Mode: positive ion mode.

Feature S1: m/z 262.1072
262.1071, 1.00 = C14H16NO4+ (precursor); 218.1178, 0.90 = C13H16NO2+; 172.0975, 0.31; 57.0704, 0.29 = C4H9+; 154.0863, 0.26 = C8H12NO2+; 219.1220, 0.20; 226.1074, 0.10; 205.1223, 0.10; 190.1226, 0.10 = C12H16NO+; 84.9599, 0.09; 162.0912, 0.07 = C10H12NO+; 237.9103, 0.07; 200.1074, 0.06 = C13H14NO+; 188.1077, 0.06 = C12H14NO+; 169.1010, 0.05 = C13H13+; 199.0931, 0.05
What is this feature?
Likely formula C14H15NO4 ([M+H]+, ion C14H16NO4+). Observed at 0.4 min.
Ranked candidates for C14H15NO4 [M+H]+: C=C1CCn2c1cc1c(c2=O)COC(=O)C1(O)CC: 0.49 | CCC1(C)C(=O)OCc2c1cc1n(c2=O)CCC1=O: 0.06 | not listed: 0.45

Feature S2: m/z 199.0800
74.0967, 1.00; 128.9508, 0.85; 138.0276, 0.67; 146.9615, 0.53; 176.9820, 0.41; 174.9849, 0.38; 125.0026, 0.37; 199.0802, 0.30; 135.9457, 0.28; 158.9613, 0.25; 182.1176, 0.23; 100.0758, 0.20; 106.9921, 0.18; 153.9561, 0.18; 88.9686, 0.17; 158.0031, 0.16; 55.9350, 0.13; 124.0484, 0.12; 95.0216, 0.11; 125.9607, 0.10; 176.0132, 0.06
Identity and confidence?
Best ion formula, uncertain: C5H12N4NaO3+. Some main peaks are unassigned, so the spectrum may be mixed. Observed at 0.4 min.

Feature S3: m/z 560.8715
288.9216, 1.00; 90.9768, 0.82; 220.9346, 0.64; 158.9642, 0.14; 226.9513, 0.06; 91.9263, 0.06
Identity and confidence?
Likely inorganic or metal-containing ion. Observed at 0.3 min.

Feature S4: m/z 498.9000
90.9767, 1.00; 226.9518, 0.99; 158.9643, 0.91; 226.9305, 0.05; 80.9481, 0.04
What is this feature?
Reads as salt cluster ion (C7H3O10F6Na6+). Observed at 0.3 min.

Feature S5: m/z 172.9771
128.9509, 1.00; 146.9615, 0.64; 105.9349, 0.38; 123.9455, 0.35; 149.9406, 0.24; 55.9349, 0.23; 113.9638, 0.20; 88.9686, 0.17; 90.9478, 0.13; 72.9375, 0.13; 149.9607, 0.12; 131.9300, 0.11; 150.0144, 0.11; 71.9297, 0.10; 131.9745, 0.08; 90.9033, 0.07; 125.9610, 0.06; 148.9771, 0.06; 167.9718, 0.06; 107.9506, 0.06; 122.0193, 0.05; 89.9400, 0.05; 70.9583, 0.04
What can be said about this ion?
Likely inorganic or metal-containing ion. Observed at 0.3 min.

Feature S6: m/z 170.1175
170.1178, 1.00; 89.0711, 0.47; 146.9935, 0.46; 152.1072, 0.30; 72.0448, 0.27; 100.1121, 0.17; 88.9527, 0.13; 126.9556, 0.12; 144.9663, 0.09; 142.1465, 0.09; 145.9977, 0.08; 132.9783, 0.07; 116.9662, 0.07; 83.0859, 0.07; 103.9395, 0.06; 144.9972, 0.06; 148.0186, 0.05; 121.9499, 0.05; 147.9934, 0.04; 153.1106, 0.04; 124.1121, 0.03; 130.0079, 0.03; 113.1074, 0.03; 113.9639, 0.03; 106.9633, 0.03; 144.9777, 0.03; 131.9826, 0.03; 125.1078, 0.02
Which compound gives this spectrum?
Best ion formula, uncertain: C9H16NO2+. Observed at 0.3 min.

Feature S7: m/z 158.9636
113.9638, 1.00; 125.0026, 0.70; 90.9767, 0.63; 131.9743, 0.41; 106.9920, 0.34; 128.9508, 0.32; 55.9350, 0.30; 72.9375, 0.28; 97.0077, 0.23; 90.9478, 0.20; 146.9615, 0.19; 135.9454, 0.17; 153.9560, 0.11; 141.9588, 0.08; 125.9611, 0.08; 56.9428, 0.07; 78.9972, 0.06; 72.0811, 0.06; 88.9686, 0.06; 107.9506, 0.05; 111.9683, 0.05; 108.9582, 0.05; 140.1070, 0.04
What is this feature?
Likely inorganic or metal-containing ion. Observed at 0.3 min.

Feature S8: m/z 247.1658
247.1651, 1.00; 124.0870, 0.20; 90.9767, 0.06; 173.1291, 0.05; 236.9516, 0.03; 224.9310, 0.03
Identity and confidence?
Best ion formula, uncertain: C11H23N2O4+. This ion alone may not settle the call. Observed at 0.3 min.

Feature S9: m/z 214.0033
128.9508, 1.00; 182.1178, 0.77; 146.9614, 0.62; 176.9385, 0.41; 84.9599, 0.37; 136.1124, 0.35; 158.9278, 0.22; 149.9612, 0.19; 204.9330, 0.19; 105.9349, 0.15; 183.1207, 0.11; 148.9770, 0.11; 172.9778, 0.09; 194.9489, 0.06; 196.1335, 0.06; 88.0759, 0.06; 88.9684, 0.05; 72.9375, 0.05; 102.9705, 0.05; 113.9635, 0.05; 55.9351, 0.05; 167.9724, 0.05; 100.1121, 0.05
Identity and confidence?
Likely inorganic or metal-containing ion. Observed at 0.3 min.

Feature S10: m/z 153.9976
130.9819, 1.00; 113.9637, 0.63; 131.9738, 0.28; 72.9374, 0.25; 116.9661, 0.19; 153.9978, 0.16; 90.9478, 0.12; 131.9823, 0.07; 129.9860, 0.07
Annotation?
Likely inorganic or metal-containing ion. Observed at 0.4 min.

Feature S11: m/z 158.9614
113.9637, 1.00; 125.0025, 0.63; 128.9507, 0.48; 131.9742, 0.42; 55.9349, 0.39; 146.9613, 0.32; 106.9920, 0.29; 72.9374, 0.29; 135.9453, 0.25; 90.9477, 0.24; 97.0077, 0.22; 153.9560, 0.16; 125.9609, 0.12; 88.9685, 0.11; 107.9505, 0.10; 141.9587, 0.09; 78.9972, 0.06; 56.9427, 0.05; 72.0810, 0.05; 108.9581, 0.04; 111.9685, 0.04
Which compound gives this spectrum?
Likely inorganic or metal-containing ion. Observed at 0.4 min.

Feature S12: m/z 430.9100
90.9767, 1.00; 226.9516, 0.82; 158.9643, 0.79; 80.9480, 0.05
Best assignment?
Likely inorganic or metal-containing ion. Observed at 0.3 min.

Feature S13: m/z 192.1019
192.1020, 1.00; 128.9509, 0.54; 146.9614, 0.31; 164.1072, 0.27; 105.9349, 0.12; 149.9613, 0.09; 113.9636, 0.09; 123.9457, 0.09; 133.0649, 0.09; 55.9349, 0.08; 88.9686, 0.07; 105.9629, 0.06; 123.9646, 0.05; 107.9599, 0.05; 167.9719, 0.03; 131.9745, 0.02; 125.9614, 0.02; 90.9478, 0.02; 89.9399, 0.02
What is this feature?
Composition C11H14NO2+; not identified further. This ion alone may not settle the call. Observed at 0.3 min.

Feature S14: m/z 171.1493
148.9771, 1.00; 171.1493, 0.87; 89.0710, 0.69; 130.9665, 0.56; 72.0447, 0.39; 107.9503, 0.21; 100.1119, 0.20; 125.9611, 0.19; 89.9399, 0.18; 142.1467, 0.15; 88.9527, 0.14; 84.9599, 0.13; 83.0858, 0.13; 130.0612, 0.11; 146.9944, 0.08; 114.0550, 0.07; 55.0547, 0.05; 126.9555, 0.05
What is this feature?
Best ion formula, uncertain: C9H19N2O+. Some main peaks are unassigned, so the spectrum may be mixed. Observed at 0.4 min.

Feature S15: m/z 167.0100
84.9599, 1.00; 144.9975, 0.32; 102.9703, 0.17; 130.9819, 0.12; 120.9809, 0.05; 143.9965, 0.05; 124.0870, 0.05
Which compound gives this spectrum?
Likely inorganic or metal-containing ion. Observed at 0.4 min.

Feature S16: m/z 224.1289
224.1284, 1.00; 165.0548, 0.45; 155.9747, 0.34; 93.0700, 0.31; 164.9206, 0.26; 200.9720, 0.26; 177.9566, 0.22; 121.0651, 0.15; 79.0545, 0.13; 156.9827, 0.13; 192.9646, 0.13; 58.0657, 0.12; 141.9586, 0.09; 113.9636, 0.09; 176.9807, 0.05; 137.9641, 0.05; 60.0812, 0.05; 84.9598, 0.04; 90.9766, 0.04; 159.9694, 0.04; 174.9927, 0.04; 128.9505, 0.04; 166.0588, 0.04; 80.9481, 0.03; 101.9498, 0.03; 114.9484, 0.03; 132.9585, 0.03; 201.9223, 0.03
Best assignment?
Composition C12H18NO3+; not identified further. This scan alone may not settle the call. Observed at 0.3 min.

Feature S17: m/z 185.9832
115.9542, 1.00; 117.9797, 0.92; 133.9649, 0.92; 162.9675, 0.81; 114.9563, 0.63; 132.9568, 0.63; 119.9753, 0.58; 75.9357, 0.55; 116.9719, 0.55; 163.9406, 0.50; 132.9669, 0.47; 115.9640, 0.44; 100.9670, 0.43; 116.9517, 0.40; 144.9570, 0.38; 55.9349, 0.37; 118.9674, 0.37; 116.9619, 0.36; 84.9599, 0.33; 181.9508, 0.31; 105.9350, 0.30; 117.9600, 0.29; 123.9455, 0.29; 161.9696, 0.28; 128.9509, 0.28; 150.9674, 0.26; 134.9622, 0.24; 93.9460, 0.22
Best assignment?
Likely inorganic or metal-containing ion. Observed at 0.3 min.

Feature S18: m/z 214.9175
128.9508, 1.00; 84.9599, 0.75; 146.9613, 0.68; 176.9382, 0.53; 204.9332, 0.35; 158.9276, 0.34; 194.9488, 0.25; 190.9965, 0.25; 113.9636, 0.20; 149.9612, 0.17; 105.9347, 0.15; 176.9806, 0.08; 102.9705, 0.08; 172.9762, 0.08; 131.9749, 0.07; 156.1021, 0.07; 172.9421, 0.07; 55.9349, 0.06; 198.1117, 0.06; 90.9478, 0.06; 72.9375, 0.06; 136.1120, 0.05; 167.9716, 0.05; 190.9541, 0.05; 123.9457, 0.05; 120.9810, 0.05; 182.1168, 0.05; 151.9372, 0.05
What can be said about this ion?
Likely inorganic or metal-containing ion. Observed at 0.3 min.

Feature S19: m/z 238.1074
238.1075, 1.00 = C12H16NO4+ (precursor); 220.0972, 0.30 = C12H14NO3+; 221.1002, 0.05; 90.9769, 0.05; 213.9228, 0.05; 192.1023, 0.04 = C11H14NO2+; 166.0859, 0.03 = C9H12NO2+; 164.1076, 0.03 = C10H14NO+; 152.1070, 0.03 = C9H14NO+; 194.1180, 0.03 = C11H16NO2+; 176.1068, 0.03 = C11H14NO+; 183.9118, 0.02; 190.9529, 0.02; 172.9424, 0.02; 84.9599, 0.02; 55.9348, 0.02
What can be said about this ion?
Likely formula C12H15NO4 ([M+H]+, ion C12H16NO4+). Observed at 0.3 min.

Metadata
Acquired on: Q Exactive
Preparation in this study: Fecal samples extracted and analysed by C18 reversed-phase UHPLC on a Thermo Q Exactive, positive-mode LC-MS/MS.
Material: standard mix
Run type: standard
Dataset: ONR MouseStudy
Keywords: Sleep Disruption
MassIVE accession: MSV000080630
